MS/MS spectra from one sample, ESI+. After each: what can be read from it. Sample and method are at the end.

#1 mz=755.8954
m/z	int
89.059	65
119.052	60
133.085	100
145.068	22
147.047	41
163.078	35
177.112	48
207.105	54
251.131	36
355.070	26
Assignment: Low-mass fragments fit 89.059 C4H9O2+. Formula: undetermined. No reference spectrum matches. tR 7.5 min.

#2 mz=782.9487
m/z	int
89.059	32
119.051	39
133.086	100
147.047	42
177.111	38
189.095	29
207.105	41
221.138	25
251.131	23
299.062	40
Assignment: Low-mass fragments fit 89.059 C4H9O2+. Formula: undetermined. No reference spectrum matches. tR 6.9 min.

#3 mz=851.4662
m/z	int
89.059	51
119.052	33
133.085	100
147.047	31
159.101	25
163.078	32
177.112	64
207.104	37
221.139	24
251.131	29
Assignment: Low-mass fragments fit 89.059 C4H9O2+. Formula: undetermined. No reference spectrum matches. tR 6.9 min.

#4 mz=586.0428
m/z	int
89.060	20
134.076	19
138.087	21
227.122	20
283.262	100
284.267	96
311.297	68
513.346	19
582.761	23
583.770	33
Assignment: Low-mass fragments fit 89.060 C4H9O2+. Formula: undetermined. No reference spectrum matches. tR 7.6 min.

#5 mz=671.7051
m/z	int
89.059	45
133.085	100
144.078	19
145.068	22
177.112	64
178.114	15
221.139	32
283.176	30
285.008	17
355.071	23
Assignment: Low-mass fragments fit 89.059 C4H9O2+. Formula: undetermined. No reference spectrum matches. tR 7.3 min.

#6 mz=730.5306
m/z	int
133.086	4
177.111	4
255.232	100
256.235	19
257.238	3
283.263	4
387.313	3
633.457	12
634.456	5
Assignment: Likely CCCCCCCCCCCCCC(=O)OCCOCCOCCOCCOCCOCCOCCOCCOCCOCCOCCO or a close isomer (C36H72O13, [M+NH4]+). Class: Fatty Acyls. Estimated probability 0.71. tR 6.9 min.
Candidates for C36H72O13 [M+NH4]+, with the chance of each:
  CCCCCCCCCCCCCC(=O)OCCOCCOCCOCCOCCOCCOCCOCCOCCOCCOCCO 0.71
  other 0.29
Assigned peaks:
  634.456 = C33H64NO10+ (loss of C3H12O3)
  633.457 = C34H65O10+ (loss of C2H11NO3)
  255.232 = C16H31O2+

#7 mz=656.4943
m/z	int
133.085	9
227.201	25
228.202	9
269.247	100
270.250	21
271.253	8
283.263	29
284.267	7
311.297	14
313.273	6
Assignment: Ion formula probably C33H70NO11+. The call may need more than this one scan. Estimated probability 0.62. tR 7.2 min.
Assigned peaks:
  313.273 = C19H37O3+
  283.263 = C18H35O2+
  269.247 = C17H33O2+
  227.201 = C14H27O2+

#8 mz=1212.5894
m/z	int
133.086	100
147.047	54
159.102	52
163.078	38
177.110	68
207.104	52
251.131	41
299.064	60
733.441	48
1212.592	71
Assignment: Formula: undetermined. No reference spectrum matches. tR 7.7 min.

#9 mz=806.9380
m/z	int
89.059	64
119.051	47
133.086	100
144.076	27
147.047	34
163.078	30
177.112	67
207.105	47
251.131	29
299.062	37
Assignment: Low-mass fragments fit 144.076 C5H10N3O2+, 89.059 C4H9O2+. Formula: undetermined. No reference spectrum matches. tR 6.9 min.

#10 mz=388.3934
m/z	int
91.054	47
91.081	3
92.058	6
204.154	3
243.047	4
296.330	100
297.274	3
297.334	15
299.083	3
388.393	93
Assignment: Candidate ion formulas, none certain: C27H50N+ (score 0.72, explains 45%). Under C27H50N+: assigned ions: 296.330 C20H42N+, 91.054 C7H7+. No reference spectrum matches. tR 7.7 min.

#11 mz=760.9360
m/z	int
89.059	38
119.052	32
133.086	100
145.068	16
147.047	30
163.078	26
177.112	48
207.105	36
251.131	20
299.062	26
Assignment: Low-mass fragments fit 89.059 C4H9O2+. Formula: undetermined. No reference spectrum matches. tR 6.9 min.

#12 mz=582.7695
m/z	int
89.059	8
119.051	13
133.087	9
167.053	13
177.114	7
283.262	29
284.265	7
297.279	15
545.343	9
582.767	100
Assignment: Low-mass fragments fit 89.059 C4H9O2+. Formula: undetermined. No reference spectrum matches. tR 7.7 min.

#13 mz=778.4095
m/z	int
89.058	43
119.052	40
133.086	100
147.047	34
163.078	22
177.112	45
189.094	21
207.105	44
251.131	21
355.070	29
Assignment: Formula: undetermined. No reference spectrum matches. tR 7.5 min.

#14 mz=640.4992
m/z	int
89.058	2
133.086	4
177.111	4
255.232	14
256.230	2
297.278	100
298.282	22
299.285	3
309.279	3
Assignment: C33H70NO10+; most likely C33H66O10 as [M+NH4]+. No structure assigned. Estimated probability 0.85. tR 7.8 min.
Candidates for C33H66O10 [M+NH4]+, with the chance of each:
  CCCCCCCCCCCCCCCCC(=O)OCCOCCOCCOCCOCCOCCOCCOCCO (in silico) 0.20
  other 0.80
Assigned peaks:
  297.278 = C19H37O2+
  255.232 = C16H31O2+

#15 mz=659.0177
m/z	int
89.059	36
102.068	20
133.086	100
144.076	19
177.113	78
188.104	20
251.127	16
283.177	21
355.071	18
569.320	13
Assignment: Low-mass fragments fit 144.076 C5H10N3O2+, 89.059 C4H9O2+. Formula: undetermined. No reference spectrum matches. tR 7.4 min.

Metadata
Species: Homo sapiens
MS platform: maXis
Material: hand skin swab
Method: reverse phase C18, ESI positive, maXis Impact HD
Time: lab visit
Side: Right
Extract: methanol 100%
Clinical group: transplant recipients, chronic illness
Treatment: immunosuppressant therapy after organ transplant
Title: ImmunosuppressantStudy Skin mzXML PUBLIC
